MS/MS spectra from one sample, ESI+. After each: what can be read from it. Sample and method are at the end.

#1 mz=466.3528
[395.2941, 100] <C27H39O2+>
[413.3061, 76] <C27H41O3+>
[95.0854, 36] <C7H11+>
[145.1011, 35] <C11H13+>
[159.1163, 30] <C12H15+>
[147.1163, 30] <C11H15+>
[414.3091, 26]
[396.2965, 25]
[161.1325, 24] <C12H17+>
[93.0697, 16] <C7H9+>
[81.0699, 16] <C6H9+>
[69.0703, 14] <C5H9+>
[121.1016, 14] <C9H13+>
[109.1010, 14] <C8H13+>
[133.1010, 13] <C10H13+>
[173.1321, 13] <C13H17+>
[67.0545, 13] <C5H7+>
[105.0697, 12] <C8H9+>
[57.0704, 11] <C4H9+>
[466.3500, 10] <C27H48NO5+ precursor>
[137.0961, 10] <C9H13O+>
[91.0542, 10] <C7H7+>
Annotation?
Likely formula C27H44O5 ([M+NH4]+, ion C27H48NO5+). Class: Steroids and steroid derivatives. (p = 0.88). RT = 5.0 min.
Ranked candidates for C27H44O5 [M+NH4]+: 7beta,12alpha-Dihydroxy-3-oxo-5beta-cholestan-26-oic acid, CC(CCCC(C)C1CCC2C3C(O)CC4CC(=O)CCC4(C)C3CC(O)C12C)C(=O)O: 0.18; other: 0.82

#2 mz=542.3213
[146.9817, 100] <C2H5NaO4P+>
[104.1069, 89] <C5H14NO+>
[483.2477, 56] <C23H41NaO7P+>
[86.0965, 42] <C5H12N+>
[337.2733, 25]
[542.3221, 19] <C26H50NNaO7P+ precursor>
[484.2516, 16]
[81.0701, 12] <C6H9+>
[95.0855, 11] <C7H11+>
[67.0546, 9] <C5H7+>
[69.0702, 7] <C5H9+>
[123.0443, 6] <C7H7O2+>
[109.1007, 5] <C8H13+>
[338.2768, 5]
[105.1103, 5]
[359.2552, 4] <C21H36NaO3+>
[93.0698, 4] <C7H9+>
Identity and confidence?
Likely formula C26H50NO7P ([M+Na]+, ion C26H50NNaO7P+). Class: Glycerophospholipids. (p = 0.93). RT = 5.0 min

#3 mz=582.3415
[192.0654, 100] <C10H10NO3+>
[146.0599, 97] <C9H8NO+>
[174.0549, 56] <C10H8NO2+>
[355.2625, 29] <C24H35O2+>
[123.0440, 26] <C7H7O2+>
[163.0756, 19] <C10H11O2+>
[95.0855, 18] <C7H11+>
[81.0701, 17] <C6H9+>
[67.0546, 12] <C5H7+>
[109.1013, 12] <C8H13+>
[193.0687, 11]
[389.3037, 8] <C25H41O3+>
[149.0597, 7] <C9H9O2+>
[147.0631, 7]
[356.2667, 7]
[123.1168, 6] <C9H15+>
[135.1167, 6] <C10H15+>
[69.0704, 6] <C5H9+>
[83.0857, 6] <C6H11+>
[147.0440, 5] <C9H7O2+>
[371.2961, 5] <C25H39O2+>
[121.1011, 5] <C9H13+>
Identity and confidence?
Likely formula C34H47NO7 ([M+H]+, ion C34H48NO7+). Class: Steroids and steroid derivatives. This scan alone may not settle the call. (p = 0.91). RT = 5.0 min.
Ranked candidates for C34H47NO7 [M+H]+: CC(CCC(=O)O)C1CCC2C3C(O)CC4CC(OC(=O)CC5C(=O)Nc6ccccc65)CCC4(C)C3CC(O)C12C (in silico): 0.15; other: 0.85

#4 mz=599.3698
[192.0653, 100] <C10H10NO3+>
[146.0599, 54] <C9H8NO+>
[174.0548, 42] <C10H8NO2+>
[355.2635, 32] <C24H35O2+>
[123.0439, 10] <C7H7O2+>
[95.0854, 10] <C7H11+>
[338.2777, 10]
[151.0753, 10] <C9H11O2+>
[193.0687, 9]
[81.0700, 9] <C6H9+>
[140.0681, 8]
[147.0635, 6]
[356.2668, 6]
[155.0105, 5]
[109.1011, 5] <C8H13+>
[126.0216, 5]
[97.1010, 5] <C7H13+>
[104.1065, 4] <C5H14NO+>
What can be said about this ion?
Best ion formula, uncertain: C34H51N2O7+. (p = 0.56). RT = 5.0 min.
Ranked candidates for C34H47NO7 [M+NH4]+: CC(CCC(=O)O)C1CCC2C3C(O)CC4CC(OC(=O)CC5C(=O)Nc6ccccc65)CCC4(C)C3CC(O)C12C (in silico): 0.17; other: 0.83

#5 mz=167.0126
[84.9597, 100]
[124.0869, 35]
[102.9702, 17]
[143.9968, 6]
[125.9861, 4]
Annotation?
Reads as calcium adduct ion (CaC5H7N2O2+). (p = 0.89). RT = 5.0 min

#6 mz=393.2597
[393.2607, 100] <C21H38NaO5+ precursor>
[149.0232, 27]
[150.0269, 15]
[95.0856, 12] <C7H11+>
[81.0699, 11] <C6H9+>
[109.1011, 9] <C8H13+>
[335.2195, 5]
[112.0394, 5]
[115.0363, 5] <C3H8NaO3+>
[57.0704, 4] <C4H9+>
[69.0704, 4] <C5H9+>
[85.0285, 4] <C4H5O2+>
[107.0853, 3] <C8H11+>
[67.0546, 3] <C5H7+>
[83.0858, 3] <C6H11+>
[167.0350, 3]
[71.0858, 3] <C5H11+>
[55.0548, 3] <C4H7+>
[345.8305, 3]
[97.1015, 2] <C7H13+>
[81.9506, 2]
Which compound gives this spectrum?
Likely formula C21H38O5 ([M+Na]+, ion C21H38NaO5+). (p = 0.87). RT = 5.0 min

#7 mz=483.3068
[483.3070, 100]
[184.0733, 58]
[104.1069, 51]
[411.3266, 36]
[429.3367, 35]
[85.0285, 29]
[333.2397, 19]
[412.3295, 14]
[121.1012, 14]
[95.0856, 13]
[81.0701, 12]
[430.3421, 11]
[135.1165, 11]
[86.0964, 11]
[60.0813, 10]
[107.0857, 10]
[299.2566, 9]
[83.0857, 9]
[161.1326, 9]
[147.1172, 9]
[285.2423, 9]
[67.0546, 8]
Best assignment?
Low-mass fragments fit 161.1326 C12H17+, 147.1172 C11H15+, 135.1165 C10H15+, 121.1012 C9H13+, 107.0857 C8H11+, 104.1069 C5H14NO+, 95.0856 C7H11+, 86.0964 C5H12N+, 85.0285 C4H5O2+, 83.0857 C6H11+, 81.0701 C6H9+, 67.0546 C5H7+, 60.0813 C3H10N+. No formula scored well. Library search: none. RT = 5.0 min

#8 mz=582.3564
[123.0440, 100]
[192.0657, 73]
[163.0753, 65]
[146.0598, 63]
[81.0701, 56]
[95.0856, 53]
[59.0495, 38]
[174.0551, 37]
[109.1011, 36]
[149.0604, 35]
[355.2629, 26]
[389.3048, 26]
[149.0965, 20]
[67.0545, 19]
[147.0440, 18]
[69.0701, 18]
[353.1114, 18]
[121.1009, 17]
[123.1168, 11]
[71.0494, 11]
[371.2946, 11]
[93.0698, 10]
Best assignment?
Low-mass fragments fit 149.0965 C10H13O+, 123.1168 C9H15+, 121.1009 C9H13+, 109.1011 C8H13+, 95.0856 C7H11+, 93.0698 C7H9+, 81.0701 C6H9+, 69.0701 C5H9+, 67.0545 C5H7+, 59.0495 C3H7O+. Candidate ion formulas, none certain: C31H53NO7P+ (96% of fragment height). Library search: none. RT = 5.1 min

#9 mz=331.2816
[149.0597, 100]
[208.0966, 82]
[69.0702, 69] <C5H9+>
[97.1012, 64] <C7H13+>
[91.0542, 63] <C7H7+>
[95.0855, 63] <C7H11+>
[81.0701, 57] <C6H9+>
[83.0856, 50] <C6H11+>
[121.1012, 43] <C9H13+>
[109.1014, 41] <C8H13+>
[240.2683, 34]
[263.2365, 31] <C18H31O+>
[295.2265, 31]
[67.0546, 30] <C5H7+>
[245.2264, 28] <C18H29+>
[107.0856, 26] <C8H11+>
[277.2156, 26]
[111.1168, 26] <C8H15+>
[135.1167, 25] <C10H15+>
[133.1010, 25] <C10H13+>
[123.1167, 24] <C9H15+>
[149.1324, 24] <C11H17+>
Identity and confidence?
Likely formula C19H38O4 ([M+H]+, ion C19H39O4+). Class: Fatty Acyls. (p = 0.95). RT = 5.1 min.
Ranked candidates for C19H38O4 [M+H]+: methyl 9,18-dihydroxyoctadecanoate, COC(=O)CCCCCCCC(O)CCCCCCCCCO: 0.13; methyl 10,18-dihydroxyoctadecanoate, COC(=O)CCCCCCCCC(O)CCCCCCCCO: 0.13; methyl 9,10-dihydroxyoctadecanoate, CCCCCCCCC(O)C(O)CCCCCCCC(=O)OC: 0.04; other: 0.70

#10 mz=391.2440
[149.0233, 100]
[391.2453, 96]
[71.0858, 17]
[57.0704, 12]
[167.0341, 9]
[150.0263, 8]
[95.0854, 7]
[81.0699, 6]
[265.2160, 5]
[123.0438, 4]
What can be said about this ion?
Low-mass fragments fit 95.0854 C7H11+, 81.0699 C6H9+, 71.0858 C5H11+, 57.0704 C4H9+. No formula scored well. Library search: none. RT = 5.1 min

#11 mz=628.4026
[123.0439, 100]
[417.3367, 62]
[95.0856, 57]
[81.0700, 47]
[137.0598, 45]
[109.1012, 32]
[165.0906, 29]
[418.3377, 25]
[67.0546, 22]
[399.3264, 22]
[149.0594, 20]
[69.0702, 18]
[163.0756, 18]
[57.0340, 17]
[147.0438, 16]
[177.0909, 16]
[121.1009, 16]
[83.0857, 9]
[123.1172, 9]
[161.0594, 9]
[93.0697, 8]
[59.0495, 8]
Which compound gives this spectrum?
Low-mass fragments fit 123.1172 C9H15+, 121.1009 C9H13+, 109.1012 C8H13+, 95.0856 C7H11+, 93.0697 C7H9+, 83.0857 C6H11+, 81.0700 C6H9+, 69.0702 C5H9+, 67.0546 C5H7+, 59.0495 C3H7O+, 57.0340 C3H5O+. No formula scored well. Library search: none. RT = 5.1 min

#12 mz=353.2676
[353.2676, 100] <C19H38NaO4+ precursor>
[74.0602, 55]
[165.0910, 27]
[95.0855, 21] <C7H11+>
[81.0699, 20] <C6H9+>
[93.0698, 19] <C7H9+>
[107.0854, 18] <C8H11+>
[109.1010, 17] <C8H13+>
[133.1011, 14] <C10H13+>
[103.0754, 14] <C5H11O2+>
[121.1011, 14] <C9H13+>
[67.0546, 9] <C5H7+>
[83.0857, 9] <C6H11+>
[97.1012, 9] <C7H13+>
[292.2265, 9]
[308.8993, 9]
[135.1163, 8] <C10H15+>
[205.1223, 6]
[293.2064, 6]
[69.0703, 6] <C5H9+>
[71.0858, 5] <C5H11+>
[147.1168, 5] <C11H15+>
What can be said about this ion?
Best ion formula, uncertain: C19H38NaO4+. (p = 0.76). RT = 5.1 min

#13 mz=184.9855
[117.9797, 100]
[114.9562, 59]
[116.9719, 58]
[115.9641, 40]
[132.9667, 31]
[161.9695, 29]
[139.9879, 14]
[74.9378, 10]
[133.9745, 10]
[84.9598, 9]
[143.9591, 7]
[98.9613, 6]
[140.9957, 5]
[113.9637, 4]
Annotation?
Reads as inorganic or metal-containing ion. (p = 0.80). RT = 5.1 min

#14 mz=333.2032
[333.2032, 100] <C18H30NaO4+ precursor>
[149.0598, 10] <C9H9O2+>
[91.0542, 8] <C7H7+>
[240.2682, 3]
[58.0655, 3]
[95.0855, 3] <C7H11+>
[81.0700, 2] <C6H9+>
[109.1012, 1] <C8H13+>
[279.2319, 1]
[135.1168, 1] <C10H15+>
[67.0546, 1] <C5H7+>
[69.0703, 1] <C5H9+>
[93.0696, 1] <C7H9+>
[241.2720, 1]
[123.0438, 1] <C7H7O2+>
[268.8699, 1]
[121.1011, 1] <C9H13+>
[57.0703, 1] <C4H9+>
[107.0855, 1] <C8H11+>
Annotation?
Best ion formula, uncertain: C18H30NaO4+. (p = 0.58). RT = 5.1 min

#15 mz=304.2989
[304.2990, 100] <C21H38N+ precursor>
[91.0542, 53] <C7H7+>
[212.2372, 27] <C14H30N+>
[58.0656, 18] <C3H8N+>
[213.2406, 4]
[92.0575, 4]
Identity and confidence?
[M]+ of C21H38N; probably Benzododecinium, CCCCCCCCCCCC[N+](C)(C)Cc1ccccc1 or a near isomer. Class: Benzene and substituted derivatives. (p = 0.83). RT = 5.1 min.
Ranked candidates for C21H38N [M]+: Benzododecinium, CCCCCCCCCCCC[N+](C)(C)Cc1ccccc1: 0.83; other: 0.17

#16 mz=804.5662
[131.0702, 100] <C6H11O3+>
[59.0496, 93] <C3H7O+>
[117.0909, 16] <C6H13O2+>
[103.0752, 13] <C5H11O2+>
[175.1328, 5] <C9H19O3+>
[189.1127, 5] <C9H17O4+>
[132.0734, 5]
[57.0340, 4] <C3H5O+>
What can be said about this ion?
Best ion formula, uncertain: C39H82NO15+. (p = 0.69). RT = 5.1 min.
Ranked candidates for C39H78O15 [M+NH4]+: CC(O)COC(C)COC(C)COC(C)COC(C)COC(C)COC(C)COC(C)COC(C)COC(C)COC(C)COC(C)COC(C)C(=O)O (in silico): 0.11; CC(O)COC(C)COC(C)COC(C)COC(C)COC(C)COC(C)COC(C)COC(C)COC(C)COC(C)COC(C)COCCC(=O)O: 0.06; other: 0.83

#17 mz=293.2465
[81.0700, 100] <C6H9+>
[95.0855, 95] <C7H11+>
[67.0546, 69] <C5H7+>
[109.1012, 54] <C8H13+>
[107.0855, 27] <C8H11+>
[123.1167, 26] <C9H15+>
[121.1011, 26] <C9H13+>
[149.0961, 23] <C10H13O+>
[125.0960, 22] <C8H13O+>
[93.0699, 22] <C7H9+>
[275.2000, 22]
[147.1168, 22] <C11H15+>
[133.1011, 20] <C10H13+>
[79.0544, 19] <C6H7+>
[119.0854, 17] <C9H11+>
[97.1011, 16] <C7H13+>
[55.0547, 16] <C4H7+>
[135.1167, 16] <C10H15+>
[161.1324, 16] <C12H17+>
[69.0702, 15] <C5H9+>
[83.0857, 15] <C6H11+>
[243.2103, 14] <C18H27+>
Which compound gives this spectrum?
A weak lead: FA 18:3 methyl ester, C19H32O2, [M+H]+. (p = 0.58). RT = 5.1 min

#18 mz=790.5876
[59.0496, 100] <C3H7O+>
[117.0910, 40] <C6H13O2+>
[175.1329, 13] <C9H19O3+>
[57.0340, 8] <C3H5O+>
[115.0754, 6] <C6H11O2+>
[233.1747, 4] <C12H25O4+>
What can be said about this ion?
[M+NH4]+ of C39H80O14, probably CC(O)COC(C)COC(C)COC(C)COC(C)COC(C)COC(C)COC(C)COC(C)COC(C)COC(C)COC(C)COC(C)CO. Class: Organooxygen compounds. (p = 0.77). RT = 5.1 min.
Ranked candidates for C39H80O14 [M+NH4]+: CC(O)COC(C)COC(C)COC(C)COC(C)COC(C)COC(C)COC(C)COC(C)COC(C)COC(C)COC(C)COC(C)CO: 0.77; other: 0.23

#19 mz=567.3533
[123.0440, 100] <C7H7O2+>
[163.0754, 51] <C10H11O2+>
[147.0440, 43] <C9H7O2+>
[149.0598, 32] <C9H9O2+>
[69.0702, 21] <C5H9+>
[95.0855, 19] <C7H11+>
[137.0598, 19] <C8H9O2+>
[373.3094, 19] <C25H41O2+>
[83.0856, 18] <C6H11+>
[187.0757, 17] <C12H11O2+>
[391.3216, 17] <C25H43O3+>
[97.1010, 16] <C7H13+>
[189.0546, 16] <C11H9O3+>
[81.0701, 14] <C6H9+>
[219.0648, 13] <C12H11O4+>
[59.0496, 12] <C3H7O+>
[161.0591, 12] <C10H9O2+>
[55.0547, 12] <C4H7+>
[109.1013, 11] <C8H13+>
[397.3091, 8] <C27H41O2+>
[177.0910, 8] <C11H13O2+>
[57.0703, 7] <C4H9+>
Which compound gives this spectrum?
Best ion formula, uncertain: C31H51O9+. (p = 0.76). RT = 5.2 min

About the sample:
Organism: Mus musculus
Instrument: Q Exactive
Preparation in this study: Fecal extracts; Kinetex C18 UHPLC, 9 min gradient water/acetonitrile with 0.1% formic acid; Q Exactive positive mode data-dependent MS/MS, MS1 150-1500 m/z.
Strain: C57BL/6N
Method: C18 UHPLC, Q Exactive, positive mode
Material: feces
Dataset: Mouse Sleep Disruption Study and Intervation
